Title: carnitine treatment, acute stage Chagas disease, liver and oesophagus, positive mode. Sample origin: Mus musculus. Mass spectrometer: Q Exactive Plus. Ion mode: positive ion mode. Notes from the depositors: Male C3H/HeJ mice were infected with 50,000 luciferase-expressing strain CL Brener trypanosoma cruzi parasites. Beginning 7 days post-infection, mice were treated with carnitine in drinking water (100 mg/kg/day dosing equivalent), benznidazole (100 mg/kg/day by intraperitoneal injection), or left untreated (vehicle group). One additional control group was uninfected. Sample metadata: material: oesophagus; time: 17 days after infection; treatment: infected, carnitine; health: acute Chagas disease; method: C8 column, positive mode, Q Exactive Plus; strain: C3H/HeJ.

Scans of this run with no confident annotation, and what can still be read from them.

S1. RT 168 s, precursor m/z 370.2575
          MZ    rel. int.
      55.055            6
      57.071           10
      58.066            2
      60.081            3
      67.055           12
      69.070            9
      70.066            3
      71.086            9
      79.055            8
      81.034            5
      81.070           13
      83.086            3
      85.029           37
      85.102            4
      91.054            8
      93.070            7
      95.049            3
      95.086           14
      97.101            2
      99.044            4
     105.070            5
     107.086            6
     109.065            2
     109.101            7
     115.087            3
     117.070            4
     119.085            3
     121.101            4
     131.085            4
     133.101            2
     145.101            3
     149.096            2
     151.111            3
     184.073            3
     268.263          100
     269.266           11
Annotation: Tentative composition C20H36NO5+. Another ion of the same compound would help confirm this. Estimated probability 0.84.
Assigned peaks: m/z 268.263 C17H34NO+ (loss of C3H2O4); m/z 109.101 C8H13+; m/z 107.086 C8H11+; m/z 105.070 C8H9+; m/z 95.086 C7H11+; m/z 93.070 C7H9+; m/z 91.054 C7H7+; m/z 85.102 C6H13+; m/z 85.029 C4H5O2+; m/z 81.070 C6H9+; m/z 81.034 C5H5O+; m/z 79.055 C6H7+; m/z 71.086 C5H11+; m/z 69.070 C5H9+; m/z 67.055 C5H7+; m/z 57.071 C4H9+; m/z 55.055 C4H7+

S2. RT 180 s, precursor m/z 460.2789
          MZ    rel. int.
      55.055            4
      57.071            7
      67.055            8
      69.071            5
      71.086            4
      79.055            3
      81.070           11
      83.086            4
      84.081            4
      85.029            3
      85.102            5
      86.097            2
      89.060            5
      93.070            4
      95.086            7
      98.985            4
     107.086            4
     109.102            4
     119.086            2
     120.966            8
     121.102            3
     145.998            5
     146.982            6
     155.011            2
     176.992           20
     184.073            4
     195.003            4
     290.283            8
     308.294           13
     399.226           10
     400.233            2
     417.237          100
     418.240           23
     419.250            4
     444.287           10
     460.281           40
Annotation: A weak lead: LPE O-16:1, C21H44NO6P, [M+Na]+. Estimated probability 0.51.
Assigned peaks: m/z 460.281 precursor; m/z 417.237 C19H39NaO6P+ (loss of C2H5N); m/z 399.226 C19H37NaO5P+ (loss of C2H7NO); m/z 290.283 C18H37NNa+ (loss of C3H7O6P); m/z 195.003 C3H9NaO6P+; m/z 176.992 C3H7NaO5P+; m/z 146.982 C2H5NaO4P+; m/z 145.998 C2H6NNaO3P+; m/z 95.086 C7H11+; m/z 93.070 C7H9+; m/z 85.102 C6H13+; m/z 81.070 C6H9+; m/z 71.086 C5H11+; m/z 69.071 C5H9+; m/z 67.055 C5H7+; m/z 57.071 C4H9+

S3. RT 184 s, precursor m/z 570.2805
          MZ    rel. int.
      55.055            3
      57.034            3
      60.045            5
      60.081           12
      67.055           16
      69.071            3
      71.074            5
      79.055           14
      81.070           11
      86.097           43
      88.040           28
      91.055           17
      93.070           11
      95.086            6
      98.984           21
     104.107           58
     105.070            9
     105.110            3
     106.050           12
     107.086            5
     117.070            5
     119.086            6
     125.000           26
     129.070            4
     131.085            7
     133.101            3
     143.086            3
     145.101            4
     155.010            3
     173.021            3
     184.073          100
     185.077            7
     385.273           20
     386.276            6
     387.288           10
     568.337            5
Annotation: A weak lead: LPS 22:6, C28H44NO9P, [M+H]+. A better scan would help confirm this. Estimated probability 0.56.
Assigned peaks: m/z 184.073 C5H15NO4P+; m/z 131.085 C10H11+; m/z 129.070 C10H9+; m/z 125.000 C2H6O4P+; m/z 119.086 C9H11+; m/z 117.070 C9H9+; m/z 107.086 C8H11+; m/z 106.050 C3H8NO3+; m/z 105.070 C8H9+; m/z 104.107 C5H14NO+; m/z 98.984 H4O4P+; m/z 95.086 C7H11+; m/z 93.070 C7H9+; m/z 91.055 C7H7+; m/z 88.040 C3H6NO2+; m/z 86.097 C5H12N+; m/z 81.070 C6H9+; m/z 79.055 C6H7+; m/z 67.055 C5H7+; m/z 60.081 C3H10N+; m/z 60.045 C2H6NO+

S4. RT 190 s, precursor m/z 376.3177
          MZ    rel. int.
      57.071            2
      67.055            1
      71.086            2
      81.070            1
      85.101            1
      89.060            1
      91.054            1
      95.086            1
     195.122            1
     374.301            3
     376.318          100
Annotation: Tentative composition C22H43NNaO2+. Another ion of the same compound would help confirm this. Estimated probability 0.72.
Assigned peaks: m/z 376.318 precursor; m/z 95.086 C7H11+; m/z 91.054 C7H7+; m/z 85.101 C6H13+; m/z 81.070 C6H9+; m/z 71.086 C5H11+; m/z 67.055 C5H7+; m/z 57.071 C4H9+

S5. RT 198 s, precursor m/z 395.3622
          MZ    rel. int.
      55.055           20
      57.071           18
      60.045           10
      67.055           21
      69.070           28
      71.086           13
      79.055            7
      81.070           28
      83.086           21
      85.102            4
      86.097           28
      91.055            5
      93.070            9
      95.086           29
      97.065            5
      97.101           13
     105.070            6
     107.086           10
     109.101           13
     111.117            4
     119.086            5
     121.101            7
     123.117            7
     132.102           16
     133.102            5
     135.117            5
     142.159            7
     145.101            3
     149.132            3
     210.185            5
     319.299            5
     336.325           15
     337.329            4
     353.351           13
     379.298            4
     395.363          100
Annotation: Tentative composition C24H47N2O2+. Estimated probability 0.78.
Assigned peaks: m/z 395.363 precursor; m/z 353.351 C22H45N2O+ (loss of C2H2O); m/z 319.299 C22H39O+ (loss of C2H8N2O); m/z 210.185 C13H24NO+ (loss of C11H23NO); m/z 149.132 C11H17+; m/z 145.101 C11H13+; m/z 142.159 C9H20N+; m/z 135.117 C10H15+; m/z 133.102 C10H13+; m/z 132.102 C6H14NO2+; m/z 123.117 C9H15+; m/z 121.101 C9H13+; m/z 119.086 C9H11+; m/z 111.117 C8H15+; m/z 109.101 C8H13+; m/z 107.086 C8H11+; m/z 105.070 C8H9+; m/z 97.101 C7H13+; m/z 97.065 C6H9O+; m/z 95.086 C7H11+; m/z 93.070 C7H9+; m/z 91.055 C7H7+; m/z 86.097 C5H12N+; m/z 85.102 C6H13+; m/z 83.086 C6H11+; m/z 81.070 C6H9+; m/z 79.055 C6H7+; m/z 71.086 C5H11+; m/z 69.070 C5H9+; m/z 67.055 C5H7+; m/z 60.045 C2H6NO+; m/z 57.071 C4H9+; m/z 55.055 C4H7+

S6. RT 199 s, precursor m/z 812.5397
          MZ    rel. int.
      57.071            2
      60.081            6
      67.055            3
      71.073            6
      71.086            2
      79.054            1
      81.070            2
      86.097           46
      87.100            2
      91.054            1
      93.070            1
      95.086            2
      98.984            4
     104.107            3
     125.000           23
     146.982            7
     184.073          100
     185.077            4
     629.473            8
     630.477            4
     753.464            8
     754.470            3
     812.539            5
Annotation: Likely formula C44H78NO10P ([M+H]+, ion C44H79NO10P+). Estimated probability 0.73.
Assigned peaks: m/z 812.539 precursor; m/z 184.073 C5H15NO4P+; m/z 125.000 C2H6O4P+; m/z 86.097 C5H12N+; m/z 60.081 C3H10N+

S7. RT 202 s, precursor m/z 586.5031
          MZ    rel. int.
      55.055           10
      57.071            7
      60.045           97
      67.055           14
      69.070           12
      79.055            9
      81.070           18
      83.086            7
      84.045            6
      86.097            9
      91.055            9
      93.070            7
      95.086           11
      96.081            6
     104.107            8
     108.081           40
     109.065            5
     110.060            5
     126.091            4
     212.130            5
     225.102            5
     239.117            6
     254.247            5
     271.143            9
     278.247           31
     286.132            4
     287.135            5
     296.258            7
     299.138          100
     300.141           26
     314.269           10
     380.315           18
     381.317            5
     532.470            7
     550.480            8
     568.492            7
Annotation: Tentative composition C34H68NO6+. Estimated probability 0.69.
Assigned peaks: m/z 568.492 C34H66NO5+ (loss of H2O); m/z 314.269 C18H36NO3+; m/z 296.258 C18H34NO2+; m/z 278.247 C18H32NO+; m/z 254.247 C16H32NO+; m/z 126.091 C7H12NO+; m/z 110.060 C6H8NO+; m/z 109.065 C7H9O+; m/z 108.081 C7H10N+; m/z 104.107 C5H14NO+; m/z 96.081 C6H10N+; m/z 95.086 C7H11+; m/z 93.070 C7H9+; m/z 91.055 C7H7+; m/z 86.097 C5H12N+; m/z 84.045 C4H6NO+; m/z 83.086 C6H11+; m/z 81.070 C6H9+; m/z 79.055 C6H7+; m/z 69.070 C5H9+; m/z 67.055 C5H7+; m/z 60.045 C2H6NO+; m/z 57.071 C4H9+; m/z 55.055 C4H7+

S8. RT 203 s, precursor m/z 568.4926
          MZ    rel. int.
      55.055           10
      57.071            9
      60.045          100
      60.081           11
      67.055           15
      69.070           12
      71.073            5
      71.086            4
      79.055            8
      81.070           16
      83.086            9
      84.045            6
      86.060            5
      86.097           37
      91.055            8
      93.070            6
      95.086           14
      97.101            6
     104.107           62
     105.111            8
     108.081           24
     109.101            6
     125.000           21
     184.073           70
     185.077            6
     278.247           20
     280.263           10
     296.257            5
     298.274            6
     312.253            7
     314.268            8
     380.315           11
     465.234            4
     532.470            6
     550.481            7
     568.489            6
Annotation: By mass alone: 109.101 C8H13+, 108.081 C7H10N+, 104.107 C5H14NO+, 97.101 C7H13+, 95.086 C7H11+, 93.070 C7H9+, 91.055 C7H7+, 86.097 C5H12N+, 86.060 C4H8NO+, 84.045 C4H6NO+, 83.086 C6H11+, 81.070 C6H9+, 79.055 C6H7+, 69.070 C5H9+, 67.055 C5H7+, 60.081 C3H10N+, 60.045 C2H6NO+, 57.071 C4H9+, 55.055 C4H7+. Possible markers: 104.107 (choline). No confident formula. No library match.

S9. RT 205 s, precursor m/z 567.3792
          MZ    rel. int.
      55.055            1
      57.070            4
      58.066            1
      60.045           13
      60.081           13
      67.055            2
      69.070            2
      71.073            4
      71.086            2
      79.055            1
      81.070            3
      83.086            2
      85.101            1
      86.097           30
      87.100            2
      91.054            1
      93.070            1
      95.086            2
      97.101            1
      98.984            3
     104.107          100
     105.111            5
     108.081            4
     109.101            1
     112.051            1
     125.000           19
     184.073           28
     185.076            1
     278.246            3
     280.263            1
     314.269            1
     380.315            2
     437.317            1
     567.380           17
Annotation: By mass alone: 104.107 C5H14NO+, 86.097 C5H12N+, 60.081 C3H10N+, 60.045 C2H6NO+. Possible markers: 104.107 (choline). No confident formula. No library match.

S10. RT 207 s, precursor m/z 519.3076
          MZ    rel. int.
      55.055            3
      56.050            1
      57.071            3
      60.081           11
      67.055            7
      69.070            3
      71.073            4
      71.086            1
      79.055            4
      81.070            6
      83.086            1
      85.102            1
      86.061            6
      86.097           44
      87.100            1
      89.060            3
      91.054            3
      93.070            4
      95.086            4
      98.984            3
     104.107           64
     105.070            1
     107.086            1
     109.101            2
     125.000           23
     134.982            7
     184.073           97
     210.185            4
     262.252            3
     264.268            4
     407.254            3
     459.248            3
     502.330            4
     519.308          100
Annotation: By mass alone: 104.107 C5H14NO+, 86.097 C5H12N+, 86.061 C4H8NO+, 81.070 C6H9+, 67.055 C5H7+, 60.081 C3H10N+. Possible markers: 104.107 (choline). No confident formula. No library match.

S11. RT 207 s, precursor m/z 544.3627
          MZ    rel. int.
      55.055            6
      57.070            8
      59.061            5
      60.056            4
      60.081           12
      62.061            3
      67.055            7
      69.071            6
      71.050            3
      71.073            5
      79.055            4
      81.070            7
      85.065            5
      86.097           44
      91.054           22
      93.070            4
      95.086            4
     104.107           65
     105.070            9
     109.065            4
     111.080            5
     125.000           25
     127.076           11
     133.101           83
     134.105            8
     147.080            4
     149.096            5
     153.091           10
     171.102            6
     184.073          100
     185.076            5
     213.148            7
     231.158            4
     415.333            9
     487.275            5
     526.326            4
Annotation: By mass alone: 133.101 C10H13+, 105.070 C8H9+, 104.107 C5H14NO+, 91.054 C7H7+, 86.097 C5H12N+, 81.070 C6H9+, 69.071 C5H9+, 67.055 C5H7+, 60.081 C3H10N+, 59.061 C2H7N2+, 57.070 C4H9+, 55.055 C4H7+. Possible markers: 104.107 (choline), 91.054 (benzyl or tropylium). No confident formula. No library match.

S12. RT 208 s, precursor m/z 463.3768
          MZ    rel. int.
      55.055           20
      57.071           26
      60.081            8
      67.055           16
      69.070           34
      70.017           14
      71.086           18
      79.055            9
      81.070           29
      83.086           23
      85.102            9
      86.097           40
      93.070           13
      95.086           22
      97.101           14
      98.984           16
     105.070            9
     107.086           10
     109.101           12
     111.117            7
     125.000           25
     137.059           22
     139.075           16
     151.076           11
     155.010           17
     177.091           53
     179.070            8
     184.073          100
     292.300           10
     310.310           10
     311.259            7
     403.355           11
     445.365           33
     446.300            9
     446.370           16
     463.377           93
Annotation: Precursor loses C2H4O2 to 403.355. By mass alone: 111.117 C8H15+, 109.101 C8H13+, 107.086 C8H11+, 105.070 C8H9+, 97.101 C7H13+, 95.086 C7H11+, 93.070 C7H9+, 86.097 C5H12N+, 85.102 C6H13+, 83.086 C6H11+, 81.070 C6H9+, 79.055 C6H7+, 71.086 C5H11+, 69.070 C5H9+, 67.055 C5H7+, 60.081 C3H10N+, 57.071 C4H9+, 55.055 C4H7+. No confident formula. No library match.

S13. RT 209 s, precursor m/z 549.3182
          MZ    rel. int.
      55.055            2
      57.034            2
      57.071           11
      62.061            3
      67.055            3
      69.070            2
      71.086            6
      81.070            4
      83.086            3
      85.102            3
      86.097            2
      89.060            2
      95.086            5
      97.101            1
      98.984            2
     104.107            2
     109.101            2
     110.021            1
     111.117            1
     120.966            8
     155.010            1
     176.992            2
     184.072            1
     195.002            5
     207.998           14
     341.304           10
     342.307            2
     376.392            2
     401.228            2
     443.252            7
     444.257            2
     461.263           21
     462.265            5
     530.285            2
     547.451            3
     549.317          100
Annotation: By mass alone: 109.101 C8H13+, 104.107 C5H14NO+, 95.086 C7H11+, 89.060 C4H9O2+, 86.097 C5H12N+, 85.102 C6H13+, 83.086 C6H11+, 81.070 C6H9+, 71.086 C5H11+, 69.070 C5H9+, 67.055 C5H7+, 62.061 C2H8NO+, 57.071 C4H9+, 57.034 C3H5O+, 55.055 C4H7+. No confident formula. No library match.

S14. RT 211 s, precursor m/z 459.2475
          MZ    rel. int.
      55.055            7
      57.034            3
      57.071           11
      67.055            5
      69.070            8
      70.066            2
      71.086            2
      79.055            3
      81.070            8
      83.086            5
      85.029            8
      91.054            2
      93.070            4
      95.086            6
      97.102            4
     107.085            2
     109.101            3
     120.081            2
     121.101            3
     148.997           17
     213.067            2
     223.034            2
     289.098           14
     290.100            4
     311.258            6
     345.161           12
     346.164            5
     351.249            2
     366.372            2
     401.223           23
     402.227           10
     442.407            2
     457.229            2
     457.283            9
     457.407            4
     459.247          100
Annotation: Tentative composition C21H41NaO7P+. Another ion of the same compound would help confirm this. Estimated probability 0.63.
Assigned peaks: m/z 459.247 precursor; m/z 223.034 C5H13NaO6P+; m/z 148.997 C2H7NaO4P+; m/z 121.101 C9H13+; m/z 109.101 C8H13+; m/z 107.085 C8H11+; m/z 97.102 C7H13+; m/z 95.086 C7H11+; m/z 93.070 C7H9+; m/z 91.054 C7H7+; m/z 85.029 C4H5O2+; m/z 83.086 C6H11+; m/z 81.070 C6H9+; m/z 79.055 C6H7+; m/z 71.086 C5H11+; m/z 69.070 C5H9+; m/z 67.055 C5H7+; m/z 57.071 C4H9+; m/z 57.034 C3H5O+; m/z 55.055 C4H7+

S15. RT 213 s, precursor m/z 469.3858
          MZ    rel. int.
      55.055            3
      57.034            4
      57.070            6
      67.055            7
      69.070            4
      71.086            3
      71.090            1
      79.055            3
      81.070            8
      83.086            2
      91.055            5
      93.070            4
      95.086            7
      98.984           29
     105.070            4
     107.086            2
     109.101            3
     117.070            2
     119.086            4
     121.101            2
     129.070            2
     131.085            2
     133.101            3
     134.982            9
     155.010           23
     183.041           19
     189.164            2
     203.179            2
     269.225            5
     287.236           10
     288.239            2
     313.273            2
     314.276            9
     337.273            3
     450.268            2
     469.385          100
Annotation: By mass alone: 133.101 C10H13+, 131.085 C10H11+, 129.070 C10H9+, 121.101 C9H13+, 119.086 C9H11+, 117.070 C9H9+, 109.101 C8H13+, 107.086 C8H11+, 105.070 C8H9+, 95.086 C7H11+, 93.070 C7H9+, 91.055 C7H7+, 83.086 C6H11+, 81.070 C6H9+, 79.055 C6H7+, 71.086 C5H11+, 69.070 C5H9+, 67.055 C5H7+, 57.070 C4H9+, 57.034 C3H5O+, 55.055 C4H7+. Possible markers: 91.055 (benzyl or tropylium). No confident formula. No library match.

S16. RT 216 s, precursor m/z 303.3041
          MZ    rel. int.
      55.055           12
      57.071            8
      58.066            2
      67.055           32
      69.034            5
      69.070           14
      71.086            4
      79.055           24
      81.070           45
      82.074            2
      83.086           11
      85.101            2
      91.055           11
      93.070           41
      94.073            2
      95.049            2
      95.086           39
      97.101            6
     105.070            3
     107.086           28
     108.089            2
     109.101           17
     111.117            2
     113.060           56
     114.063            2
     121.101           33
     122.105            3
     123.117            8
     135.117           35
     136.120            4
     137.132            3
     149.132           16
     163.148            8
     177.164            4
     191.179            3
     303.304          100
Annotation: Composition C22H39+; not identified further. Estimated probability 0.98.
Assigned peaks: m/z 303.304 precursor; m/z 191.179 C14H23+ (loss of C8H16); m/z 177.164 C13H21+ (loss of C9H18); m/z 163.148 C12H19+ (loss of C10H20); m/z 149.132 C11H17+ (loss of C11H22); m/z 137.132 C10H17+ (loss of C12H22); m/z 135.117 C10H15+ (loss of C12H24); m/z 123.117 C9H15+ (loss of C13H24); m/z 121.101 C9H13+ (loss of C13H26); m/z 109.101 C8H13+ (loss of C14H26); m/z 107.086 C8H11+ (loss of C14H28); m/z 105.070 C8H9+ (loss of C14H30); m/z 97.101 C7H13+; m/z 95.086 C7H11+; m/z 93.070 C7H9+; m/z 91.055 C7H7+; m/z 83.086 C6H11+; m/z 81.070 C6H9+; m/z 79.055 C6H7+; m/z 71.086 C5H11+; m/z 69.070 C5H9+; m/z 67.055 C5H7+; m/z 57.071 C4H9+; m/z 55.055 C4H7+
Chance of each structure for C22H40O [M+H-H2O]+: 2-ethyl-3-[(2Z,5Z)-octadeca-2,5-dienyl]oxirane, CCCCCCCCCCCCC=CCC=CCC1OC1CC 0.05; CCC=CCC=CCC=CC(O)CCCCCCCCCCC (in silico) 0.03; 2-dodecyl-3-[(2Z,5Z)-octa-2,5-dienyl]oxirane, CCC=CCC=CCC1OC1CCCCCCCCCCCC 0.03; something else 0.89
